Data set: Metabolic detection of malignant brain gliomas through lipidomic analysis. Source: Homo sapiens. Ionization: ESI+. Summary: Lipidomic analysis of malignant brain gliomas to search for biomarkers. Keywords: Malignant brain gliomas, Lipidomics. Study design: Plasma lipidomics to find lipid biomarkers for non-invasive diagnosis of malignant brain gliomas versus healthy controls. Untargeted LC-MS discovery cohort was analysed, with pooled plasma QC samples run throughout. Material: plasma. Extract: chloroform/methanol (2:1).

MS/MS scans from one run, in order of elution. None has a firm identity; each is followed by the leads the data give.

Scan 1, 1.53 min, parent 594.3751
{"peakList": [[60.082, 5, "C3H10N+"], [71.074, 2], [86.097, 22, "C5H12N+"], [104.108, 23, "C5H14NO+"], [105.111, 1], [125.000, 11, "C2H6O4P+"], [184.073, 100], [185.077, 4], [576.281, 1], [594.376, 16, "C29H57NO9P+ precursor"]]}
Result: A weak lead: PC 21:1;O, C29H56NO9P, [M+H]+. Estimated probability 0.53.

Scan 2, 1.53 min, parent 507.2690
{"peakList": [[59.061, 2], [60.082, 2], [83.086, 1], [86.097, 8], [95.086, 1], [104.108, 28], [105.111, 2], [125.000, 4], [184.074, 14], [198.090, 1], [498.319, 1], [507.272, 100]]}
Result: By mass alone: 104.108 C5H14NO+, 86.097 C5H12N+, 60.082 C3H10N+, 59.061 C2H7N2+. Commonly read as 104.108 (choline), though other structures fit. No confident formula. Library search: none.

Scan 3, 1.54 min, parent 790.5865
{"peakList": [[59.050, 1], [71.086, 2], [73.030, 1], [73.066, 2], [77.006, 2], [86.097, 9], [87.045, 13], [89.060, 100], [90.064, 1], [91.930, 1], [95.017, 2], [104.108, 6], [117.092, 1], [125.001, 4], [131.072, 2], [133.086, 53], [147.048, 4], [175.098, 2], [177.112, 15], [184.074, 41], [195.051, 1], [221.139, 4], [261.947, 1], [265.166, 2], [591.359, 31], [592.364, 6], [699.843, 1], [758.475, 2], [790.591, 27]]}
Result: By mass alone: 104.108 C5H14NO+, 89.060 C4H9O2+, 87.045 C4H7O2+, 86.097 C5H12N+. Commonly read as 89.060 (polyethylene glycol unit), though other structures fit. No confident formula. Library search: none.

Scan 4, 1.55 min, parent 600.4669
{"peakList": [[57.071, 7, "C4H9+"], [59.061, 5], [71.086, 9, "C5H11+"], [72.082, 5], [73.066, 4, "C4H9O+"], [85.102, 5, "C6H13+"], [86.097, 2], [87.045, 8, "C4H7O2+"], [88.113, 1], [89.060, 100, "C4H9O2+"], [104.108, 9], [115.056, 1], [115.124, 6], [116.108, 1], [116.119, 1], [116.144, 11], [117.092, 1], [131.071, 1], [133.086, 49, "C6H13O3+"], [134.090, 1], [177.112, 15, "C8H17O4+"], [184.074, 9], [221.139, 4], [257.248, 3], [283.177, 1], [301.277, 1], [341.305, 1], [371.227, 1], [415.254, 46, "C18H39O10+"], [416.257, 6], [583.444, 9, "C30H63O10+"], [600.469, 24, "C30H66NO10+ precursor"]]}
Result: Likely Polidocanol, CCCCCCCCCCCCOCCOCCOCCOCCOCCOCCOCCOCCOCCO or a close isomer (C30H62O10, [M+NH4]+). Estimated probability 0.80.
Structure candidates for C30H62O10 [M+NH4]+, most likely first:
- 0.80 Polidocanol, CCCCCCCCCCCCOCCOCCOCCOCCOCCOCCOCCOCCOCCO
- 0.20 not listed

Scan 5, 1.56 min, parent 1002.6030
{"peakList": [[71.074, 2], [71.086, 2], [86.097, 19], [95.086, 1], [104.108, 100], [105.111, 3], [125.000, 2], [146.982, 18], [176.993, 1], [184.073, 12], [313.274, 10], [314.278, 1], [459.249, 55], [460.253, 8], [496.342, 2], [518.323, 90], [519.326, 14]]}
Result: By mass alone: 104.108 C5H14NO+, 86.097 C5H12N+. Commonly read as 104.108 (choline), though other structures fit. No confident formula. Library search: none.

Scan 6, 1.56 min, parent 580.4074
{"peakList": [[60.082, 5, "C3H10N+"], [86.097, 18, "C5H12N+"], [104.108, 46, "C5H14NO+"], [105.111, 1], [125.000, 7, "C2H6O4P+"], [180.958, 1], [184.074, 100], [185.077, 3], [198.969, 1], [504.346, 3], [522.356, 46, "C26H53NO7P+"], [523.359, 8]]}
Result: Best ion formula, uncertain: C28H59N3O7P+. Estimated probability 0.74.

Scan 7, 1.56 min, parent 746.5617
{"peakList": [[71.086, 1], [86.097, 7], [87.045, 12, "C4H7O2+"], [89.060, 100, "C4H9O2+"], [90.064, 2], [104.107, 2], [117.092, 1], [125.000, 4], [131.071, 3], [133.086, 52, "C6H13O3+"], [177.112, 15, "C8H17O4+"], [184.074, 30], [221.139, 5, "C10H21O5+"], [353.220, 1], [503.306, 1], [547.333, 35, "C24H51O13+"], [548.338, 5], [729.534, 2], [746.564, 28, "C37H80NO13+ precursor"]]}
Result: Best ion formula, uncertain: C37H80NO13+. Estimated probability 0.66.
Structure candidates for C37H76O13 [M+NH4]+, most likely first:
- 0.16 CCCCCCCCCCCCCOCCOCCOCCOCCOCCOCCOCCOCCOCCOCCOCCOCCO
- 0.06 CCCCCCCCCCCC(C)OCCOCCOCCOCCOCCOCCOCCOCCOCCOCCOCCOCCO (in silico)
- 0.78 not listed

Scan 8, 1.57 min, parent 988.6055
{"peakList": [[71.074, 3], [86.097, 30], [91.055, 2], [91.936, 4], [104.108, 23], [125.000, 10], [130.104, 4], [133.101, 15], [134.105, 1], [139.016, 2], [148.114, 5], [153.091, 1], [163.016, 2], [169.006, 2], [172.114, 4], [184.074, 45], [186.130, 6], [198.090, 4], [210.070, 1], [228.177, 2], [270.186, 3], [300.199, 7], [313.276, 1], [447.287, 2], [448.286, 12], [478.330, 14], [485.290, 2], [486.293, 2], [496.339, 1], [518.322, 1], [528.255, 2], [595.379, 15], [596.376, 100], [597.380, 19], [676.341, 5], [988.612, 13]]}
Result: By mass alone: 133.101 C10H13+, 104.108 C5H14NO+, 86.097 C5H12N+. Commonly read as 104.108 (choline), though other structures fit. No confident formula. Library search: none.

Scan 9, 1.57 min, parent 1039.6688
{"peakList": [[83.086, 1], [86.097, 21, "C5H12N+"], [91.929, 1], [95.086, 2], [104.108, 100, "C5H14NO+"], [105.111, 2], [125.000, 2], [146.982, 23], [184.074, 20], [198.089, 1], [313.272, 4], [339.289, 4], [459.249, 32], [460.250, 5], [485.264, 28], [486.268, 3], [496.340, 15], [497.346, 5], [518.323, 29], [519.327, 5], [544.338, 24], [545.340, 4], [1039.672, 40, "C52H101N2O14P2+ precursor"]]}
Result: Probably LPC 18:2, C26H50NO7P, as [2M+H]+. This ion alone may not settle the call. Estimated probability 0.86.

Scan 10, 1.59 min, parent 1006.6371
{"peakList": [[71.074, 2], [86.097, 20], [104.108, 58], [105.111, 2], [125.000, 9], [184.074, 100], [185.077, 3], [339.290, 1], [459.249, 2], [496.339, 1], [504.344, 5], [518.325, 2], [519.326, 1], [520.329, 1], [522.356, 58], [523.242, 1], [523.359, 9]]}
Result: By mass alone: 104.108 C5H14NO+, 86.097 C5H12N+. Commonly read as 104.108 (choline), though other structures fit. No confident formula. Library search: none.

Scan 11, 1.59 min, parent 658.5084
{"peakList": [[57.071, 1], [59.061, 1], [71.086, 3], [73.066, 2], [86.097, 3], [87.045, 7, "C4H7O2+"], [89.060, 100, "C4H9O2+"], [90.064, 1], [125.000, 2], [131.071, 2], [133.086, 53, "C6H13O3+"], [134.090, 3], [177.112, 14, "C8H17O4+"], [184.074, 18], [221.138, 4], [371.228, 1], [415.255, 2], [459.281, 52, "C20H43O11+"], [460.284, 6], [641.484, 3], [658.511, 31, "C33H72NO11+ precursor"]]}
Result: C33H72NO11+; most likely C33H68O11 as [M+NH4]+. No structure assigned. Likely class: Organooxygen compounds. Estimated probability 0.76.
Structure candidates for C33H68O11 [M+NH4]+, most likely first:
- 0.23 C13-Alcohol-10-ethoxylate, CCCCCCCCCCCCCOCCOCCOCCOCCOCCOCCOCCOCCOCCOCCO
- 0.20 CCCCCCCCCCCC(C)OCCOCCOCCOCCOCCOCCOCCOCCOCCOCCO
- 0.05 CC(C)CCCCCCCCCCOCCOCCOCCOCCOCCOCCOCCOCCOCCOCCO
- 0.52 not listed

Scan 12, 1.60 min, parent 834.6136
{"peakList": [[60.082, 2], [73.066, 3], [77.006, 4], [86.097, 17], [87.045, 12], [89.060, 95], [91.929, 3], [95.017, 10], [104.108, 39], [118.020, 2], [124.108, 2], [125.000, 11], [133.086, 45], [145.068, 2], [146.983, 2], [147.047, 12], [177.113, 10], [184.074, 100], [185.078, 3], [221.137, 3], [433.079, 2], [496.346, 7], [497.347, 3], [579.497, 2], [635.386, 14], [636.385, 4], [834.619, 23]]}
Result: By mass alone: 104.108 C5H14NO+, 89.060 C4H9O2+, 87.045 C4H7O2+, 86.097 C5H12N+. Commonly read as 104.108 (choline), 89.060 (polyethylene glycol unit), though other structures fit. No confident formula. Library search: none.

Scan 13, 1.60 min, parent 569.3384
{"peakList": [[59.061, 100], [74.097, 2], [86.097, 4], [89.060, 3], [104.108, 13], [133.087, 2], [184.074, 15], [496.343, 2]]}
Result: By mass alone: 104.108 C5H14NO+, 59.061 C2H7N2+. No confident formula. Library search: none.

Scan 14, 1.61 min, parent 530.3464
{"peakList": [[57.071, 5, "C4H9+"], [67.055, 2], [69.034, 3], [69.071, 4, "C5H9+"], [79.055, 3], [81.071, 4, "C6H9+"], [83.050, 2], [83.086, 2], [85.029, 3], [85.065, 11, "C5H9O+"], [91.055, 11, "C7H7+"], [93.070, 3], [95.086, 2], [105.070, 2], [107.086, 1], [109.065, 3], [111.081, 8, "C7H11O+"], [119.086, 2], [123.081, 2], [125.096, 3], [127.075, 6, "C7H11O2+"], [129.091, 2], [133.101, 100, "C10H13+"], [134.104, 6], [147.080, 4, "C10H11O+"], [149.096, 24, "C10H13O+"], [150.099, 2], [153.091, 9, "C9H13O2+"], [171.102, 16, "C9H15O3+"], [189.112, 21, "C9H17O4+"], [190.116, 2], [337.201, 9, "C19H29O5+"], [389.304, 5, "C25H41O3+"], [485.290, 18, "C29H41O6+"], [486.295, 3], [530.347, 7, "C31H48NO6+ precursor"]]}
Result: C31H48NO6+; most likely C31H44O6 as [M+NH4]+. No structure assigned. Likely class: Benzene and substituted derivatives. Estimated probability 0.89.

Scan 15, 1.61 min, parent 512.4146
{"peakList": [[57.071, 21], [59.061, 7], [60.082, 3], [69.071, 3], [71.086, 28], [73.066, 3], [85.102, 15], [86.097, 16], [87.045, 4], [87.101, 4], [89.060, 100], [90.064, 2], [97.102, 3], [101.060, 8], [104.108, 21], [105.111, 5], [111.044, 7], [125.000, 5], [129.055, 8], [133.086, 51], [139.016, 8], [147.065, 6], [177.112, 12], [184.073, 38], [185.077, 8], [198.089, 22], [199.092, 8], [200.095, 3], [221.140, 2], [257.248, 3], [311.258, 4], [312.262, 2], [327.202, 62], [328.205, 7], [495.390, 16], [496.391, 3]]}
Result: Precursor loses NH3 to 495.390. By mass alone: 104.108 C5H14NO+, 89.060 C4H9O2+, 86.097 C5H12N+, 85.102 C6H13+, 71.086 C5H11+, 59.061 C2H7N2+, 57.071 C4H9+. Commonly read as 104.108 (choline), 89.060 (polyethylene glycol unit), though other structures fit. No confident formula. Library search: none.

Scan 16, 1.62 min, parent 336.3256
{"peakList": [[55.055, 24, "C4H7+"], [57.071, 28, "C4H9+"], [59.061, 24], [67.055, 57, "C5H7+"], [69.071, 77, "C5H9+"], [71.086, 18, "C5H11+"], [79.055, 22, "C6H7+"], [81.071, 93, "C6H9+"], [83.086, 60, "C6H11+"], [85.065, 14, "C5H9O+"], [89.060, 63], [91.055, 17, "C7H7+"], [93.070, 30, "C7H9+"], [95.086, 100, "C7H11+"], [97.065, 14, "C6H9O+"], [97.102, 53, "C7H13+"], [100.076, 13, "C5H10NO+"], [105.070, 17, "C8H9+"], [107.086, 21, "C8H11+"], [109.102, 58, "C8H13+"], [111.081, 27, "C7H11O+"], [111.117, 16, "C8H15+"], [114.092, 13, "C6H12NO+"], [119.086, 18, "C9H11+"], [121.102, 26, "C9H13+"], [123.117, 23, "C9H15+"], [133.101, 31, "C10H13+"], [135.117, 16, "C10H15+"], [149.096, 53, "C10H13O+"], [151.097, 74], [161.133, 14, "C12H17+"], [171.102, 14], [301.289, 38, "C22H37+"], [319.300, 82, "C22H39O+"], [320.303, 13], [336.326, 78, "C22H42NO+ precursor"]]}
Result: A weak lead: FA 22:2 amide, C22H41NO, [M+H]+. Estimated probability 0.89.
